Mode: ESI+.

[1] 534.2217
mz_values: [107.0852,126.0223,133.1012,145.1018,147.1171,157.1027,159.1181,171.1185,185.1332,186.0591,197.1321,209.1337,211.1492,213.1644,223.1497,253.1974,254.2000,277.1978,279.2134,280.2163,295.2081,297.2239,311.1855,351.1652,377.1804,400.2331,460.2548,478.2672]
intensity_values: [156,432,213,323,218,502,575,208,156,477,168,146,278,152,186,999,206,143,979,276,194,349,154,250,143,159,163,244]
Fragments with one fitting formula: 159.1181 C12H15+, 147.1171 C11H15+, 145.1018 C11H13+. RT 207 s.

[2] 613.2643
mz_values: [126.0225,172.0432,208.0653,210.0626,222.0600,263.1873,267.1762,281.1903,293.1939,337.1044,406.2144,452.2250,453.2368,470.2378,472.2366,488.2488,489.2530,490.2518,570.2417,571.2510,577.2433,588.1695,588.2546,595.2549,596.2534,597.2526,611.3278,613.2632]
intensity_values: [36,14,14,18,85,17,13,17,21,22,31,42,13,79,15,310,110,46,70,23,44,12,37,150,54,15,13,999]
Mass differences fit H2O to 595.2549, 2 H2O to 577.2433. Ranked ion formulas (unconfirmed): C28H41N2O13+ (100% of fragment height). RT 217 s.

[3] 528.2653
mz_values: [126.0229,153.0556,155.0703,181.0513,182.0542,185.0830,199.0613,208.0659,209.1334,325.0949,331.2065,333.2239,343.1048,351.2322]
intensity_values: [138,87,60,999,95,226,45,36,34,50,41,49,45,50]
Best ion formula, uncertain: C26H42NO8S+. The call may need more than this one scan. Confidence 0.67. RT 223 s.

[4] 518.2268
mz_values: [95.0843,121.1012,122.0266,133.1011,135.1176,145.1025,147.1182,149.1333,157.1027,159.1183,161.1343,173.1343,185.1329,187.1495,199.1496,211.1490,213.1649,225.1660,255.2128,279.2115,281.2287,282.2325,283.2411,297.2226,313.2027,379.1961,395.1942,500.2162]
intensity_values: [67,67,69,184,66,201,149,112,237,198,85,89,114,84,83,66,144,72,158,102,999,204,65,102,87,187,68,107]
Mass differences fit H2O to 500.2162. Best ion formula, uncertain: C24H40NO7S2+. Confidence 0.50. RT 225 s.

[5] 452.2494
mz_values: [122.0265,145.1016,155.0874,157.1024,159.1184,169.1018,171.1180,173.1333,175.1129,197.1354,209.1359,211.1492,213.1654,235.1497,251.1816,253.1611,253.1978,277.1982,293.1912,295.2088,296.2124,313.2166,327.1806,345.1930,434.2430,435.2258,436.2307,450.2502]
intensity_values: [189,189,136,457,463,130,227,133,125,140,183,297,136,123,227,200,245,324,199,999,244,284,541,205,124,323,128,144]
Main product ions: 327.1806 C21H27OS+, 277.1982 C18H29S+, 159.1184 C12H15+, 157.1024 C12H13+. Likely formula C24H37NO5S ([M+H]+, ion C24H38NO5S+). Class: Steroids and steroid derivatives. Confidence 0.72. RT 227 s.

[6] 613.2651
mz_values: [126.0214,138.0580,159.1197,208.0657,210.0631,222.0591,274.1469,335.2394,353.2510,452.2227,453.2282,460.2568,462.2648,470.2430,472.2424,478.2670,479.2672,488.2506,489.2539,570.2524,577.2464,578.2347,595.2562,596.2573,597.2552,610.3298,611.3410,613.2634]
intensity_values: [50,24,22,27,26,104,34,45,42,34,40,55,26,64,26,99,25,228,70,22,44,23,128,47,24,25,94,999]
Mass differences fit H2O to 595.2562, C2H8NO4P to 472.2424. Ranked ion formulas (unconfirmed): C35H35F2N4O4+ (94% of fragment height); C32H36F3N4O5+ (94% of fragment height). RT 229 s.

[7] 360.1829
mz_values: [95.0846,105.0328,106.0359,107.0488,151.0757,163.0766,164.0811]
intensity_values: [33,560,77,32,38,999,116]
Fragments: 163.0766 C10H11O2+, 105.0328 C7H5O+. Tentatively Di(propylene glycol) dibenzoate, CC(COCC(C)OC(=O)c1ccccc1)OC(=O)c1ccccc1 (C20H22O5, [M+NH4]+). Class: Benzene and substituted derivatives. Confidence 0.63. RT 230 s.
Possible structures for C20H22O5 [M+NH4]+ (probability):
63% Di(propylene glycol) dibenzoate, CC(COCC(C)OC(=O)c1ccccc1)OC(=O)c1ccccc1
14% 2-(2-benzoyloxypropoxy)propyl benzoate, CC(COC(=O)c1ccccc1)OCC(C)OC(=O)c1ccccc1
6% 2-(1-benzoyloxypropan-2-yloxy)propyl benzoate, CC(COC(=O)c1ccccc1)OC(C)COC(=O)c1ccccc1
4% 3-(3-benzoyloxypropoxy)propyl benzoate, O=C(OCCCOCCCOC(=O)c1ccccc1)c1ccccc1
13% none of these

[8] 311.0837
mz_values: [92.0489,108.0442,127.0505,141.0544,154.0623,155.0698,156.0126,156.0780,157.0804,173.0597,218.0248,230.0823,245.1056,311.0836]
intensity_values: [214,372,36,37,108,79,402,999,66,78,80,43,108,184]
Assigned ions: 156.0780 C6H10N3O2+, 156.0126 C6H6NO2S+. [M+H]+ of C12H14N4O4S, probably Sulfadimethoxine, COc1cc(NS(=O)(=O)c2ccc(N)cc2)nc(OC)n1. Confidence 0.79. RT 232 s.
Possible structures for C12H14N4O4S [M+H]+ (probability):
79% Sulfadimethoxine, COc1cc(NS(=O)(=O)c2ccc(N)cc2)nc(OC)n1
9% sulphamoprine, COc1cc(OC)nc(NS(=O)(=O)c2ccc(N)cc2)n1
5% Sulfadoxine, COc1ncnc(NS(=O)(=O)c2ccc(N)cc2)c1OC
7% none of these

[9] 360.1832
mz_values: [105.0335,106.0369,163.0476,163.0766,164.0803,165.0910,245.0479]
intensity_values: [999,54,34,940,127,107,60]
Tentatively Di(propylene glycol) dibenzoate, CC(COCC(C)OC(=O)c1ccccc1)OC(=O)c1ccccc1 (C20H22O5, [M+NH4]+). Class: Benzene and substituted derivatives. Confidence 0.62. RT 236 s.
Possible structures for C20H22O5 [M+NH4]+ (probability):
62% Di(propylene glycol) dibenzoate, CC(COCC(C)OC(=O)c1ccccc1)OC(=O)c1ccccc1
14% 2-(2-benzoyloxypropoxy)propyl benzoate, CC(COC(=O)c1ccccc1)OCC(C)OC(=O)c1ccccc1
6% 2-(1-benzoyloxypropan-2-yloxy)propyl benzoate, CC(COC(=O)c1ccccc1)OC(C)COC(=O)c1ccccc1
4% 3-(3-benzoyloxypropoxy)propyl benzoate, O=C(OCCCOCCCOC(=O)c1ccccc1)c1ccccc1
14% none of these

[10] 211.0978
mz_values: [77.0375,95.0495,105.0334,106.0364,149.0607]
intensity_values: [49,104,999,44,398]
Assigned ions: 149.0607 C9H9O2+, 105.0334 C7H5O+, 95.0495 C6H7O+, 77.0375 C6H5+. [M+H]+ of C11H14O4, probably 2-(2-Hydroxyethoxy)ethyl benzoate, O=C(OCCOCCO)c1ccccc1. Class: Benzene and substituted derivatives. Confidence 0.75. RT 246 s.
Possible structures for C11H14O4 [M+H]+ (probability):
75% 2-(2-Hydroxyethoxy)ethyl benzoate, O=C(OCCOCCO)c1ccccc1
25% none of these

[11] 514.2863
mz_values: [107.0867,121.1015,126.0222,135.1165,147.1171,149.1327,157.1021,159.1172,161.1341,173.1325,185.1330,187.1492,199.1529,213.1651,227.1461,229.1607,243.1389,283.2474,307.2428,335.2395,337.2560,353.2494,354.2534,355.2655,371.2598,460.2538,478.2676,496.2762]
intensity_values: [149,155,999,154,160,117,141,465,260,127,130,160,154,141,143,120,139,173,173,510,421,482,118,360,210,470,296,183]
Mass differences fit H2O to 496.2762, 3 H2O to 460.2538. Likely formula C26H43NO7S ([M+H]+, ion C26H44NO7S+). Class: Steroids and steroid derivatives. A better scan would help confirm this. Confidence 0.76. RT 250 s.
Possible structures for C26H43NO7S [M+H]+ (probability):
5% CC(CCC(=O)NCCS(=O)(=O)O)C1CCC2C3C(OO)C=C4CC(O)CCC4(C)C3CCC12C (in silico)
4% CC(CCC(=O)NCCS(=O)(=O)O)C1CCC2C3C(=O)C(O)C4CC(O)CCC4(C)C3CCC12C (in silico)
4% 7-oxo-taurodeoxycholate, CC(CCC(=O)NCCS(=O)(=O)O)C1CCC2C3C(=O)CC4CC(O)CCC4(C)C3CC(O)C12C
87% none of these

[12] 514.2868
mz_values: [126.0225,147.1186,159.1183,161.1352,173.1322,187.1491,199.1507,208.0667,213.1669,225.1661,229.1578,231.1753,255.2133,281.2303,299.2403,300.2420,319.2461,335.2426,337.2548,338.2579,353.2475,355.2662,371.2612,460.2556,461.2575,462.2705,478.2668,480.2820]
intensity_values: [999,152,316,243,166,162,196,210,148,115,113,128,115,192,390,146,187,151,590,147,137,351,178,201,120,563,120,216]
Mass differences fit 2 H2O to 478.2668, 3 H2O to 460.2556. Best ion formula, uncertain: C26H44NO7S+. Class: Steroids and steroid derivatives. Confidence 0.72. RT 252 s.

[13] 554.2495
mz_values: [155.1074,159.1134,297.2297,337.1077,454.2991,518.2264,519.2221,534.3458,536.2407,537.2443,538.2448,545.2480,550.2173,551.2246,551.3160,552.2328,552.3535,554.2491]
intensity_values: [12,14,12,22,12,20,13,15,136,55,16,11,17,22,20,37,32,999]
Mass differences fit 2 H2O to 518.2264. Ranked ion formulas (unconfirmed): C27H37N3NaO8+ (60% of fragment height). RT 256 s.

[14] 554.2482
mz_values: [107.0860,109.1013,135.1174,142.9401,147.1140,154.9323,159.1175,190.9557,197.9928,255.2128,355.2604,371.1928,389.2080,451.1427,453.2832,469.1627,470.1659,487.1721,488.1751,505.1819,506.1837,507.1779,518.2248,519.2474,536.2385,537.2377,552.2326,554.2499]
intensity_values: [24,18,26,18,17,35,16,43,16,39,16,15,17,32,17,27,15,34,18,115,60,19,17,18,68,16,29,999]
Mass differences fit H2O to 536.2385, 2 H2O to 518.2248. Fragments with one fitting formula: 159.1175 C12H15+, 135.1174 C10H15+, 109.1013 C8H13+, 107.0860 C8H11+. RT 268 s.

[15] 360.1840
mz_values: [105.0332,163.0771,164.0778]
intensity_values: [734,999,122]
Tentatively Di(propylene glycol) dibenzoate, CC(COCC(C)OC(=O)c1ccccc1)OC(=O)c1ccccc1 (C20H22O5, [M+NH4]+). Class: Benzene and substituted derivatives. Confidence 0.63. RT 268 s.
Possible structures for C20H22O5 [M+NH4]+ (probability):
63% Di(propylene glycol) dibenzoate, CC(COCC(C)OC(=O)c1ccccc1)OC(=O)c1ccccc1
14% 2-(2-benzoyloxypropoxy)propyl benzoate, CC(COC(=O)c1ccccc1)OCC(C)OC(=O)c1ccccc1
6% 2-(1-benzoyloxypropan-2-yloxy)propyl benzoate, CC(COC(=O)c1ccccc1)OC(C)COC(=O)c1ccccc1
4% 3-(3-benzoyloxypropoxy)propyl benzoate, O=C(OCCCOCCCOC(=O)c1ccccc1)c1ccccc1
13% none of these

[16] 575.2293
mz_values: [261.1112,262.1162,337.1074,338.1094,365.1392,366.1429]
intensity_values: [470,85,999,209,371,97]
Likely formula C31H36O9 ([M+Na]+, ion C31H36NaO9+). Confidence 0.79. RT 269 s.

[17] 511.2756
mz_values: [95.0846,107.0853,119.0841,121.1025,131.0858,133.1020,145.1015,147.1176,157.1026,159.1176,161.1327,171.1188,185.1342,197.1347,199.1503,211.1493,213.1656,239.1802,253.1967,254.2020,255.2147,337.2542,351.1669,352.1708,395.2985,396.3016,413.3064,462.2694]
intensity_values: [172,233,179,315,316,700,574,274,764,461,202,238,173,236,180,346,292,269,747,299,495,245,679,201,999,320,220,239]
Fragments: 395.2985 C24H43O2S+, 157.1026 C12H13+. Likely formula C27H42O7S ([M+H]+, ion C27H43O7S+). Confidence 0.75. RT 271 s.

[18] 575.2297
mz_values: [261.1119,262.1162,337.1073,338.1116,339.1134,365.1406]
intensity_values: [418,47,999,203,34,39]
Best ion formula, uncertain: C31H36NaO9+. Confidence 0.60. RT 273 s.

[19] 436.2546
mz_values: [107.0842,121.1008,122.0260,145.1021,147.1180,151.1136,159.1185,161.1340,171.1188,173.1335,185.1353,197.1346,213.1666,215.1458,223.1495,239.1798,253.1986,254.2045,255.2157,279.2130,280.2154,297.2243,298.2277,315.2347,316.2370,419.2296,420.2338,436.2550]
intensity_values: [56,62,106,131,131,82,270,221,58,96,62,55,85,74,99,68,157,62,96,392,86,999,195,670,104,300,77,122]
Fragment formulas: 419.2296 C24H35O4S+, 253.1986 C16H29S+, 161.1340 C12H17+, 159.1185 C12H15+, 147.1180 C11H15+, 145.1021 C11H13+. Likely formula C24H37NO4S ([M+H]+, ion C24H38NO4S+). Confidence 0.80. RT 274 s.
Possible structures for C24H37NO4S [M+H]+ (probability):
54% CC(=O)C1C(SCC(N)C(=O)O)CC2C3CC=C4CC(O)CCC4(C)C3CCC21C
46% none of these

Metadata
Sample origin: Homo sapiens
Instrument: maXis
Preparation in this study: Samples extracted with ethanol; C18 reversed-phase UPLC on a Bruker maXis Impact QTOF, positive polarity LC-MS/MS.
Material: feces
Method: C18 RP-UPLC maXis Impact positive mode
Clinical group: healthy late preterm infant
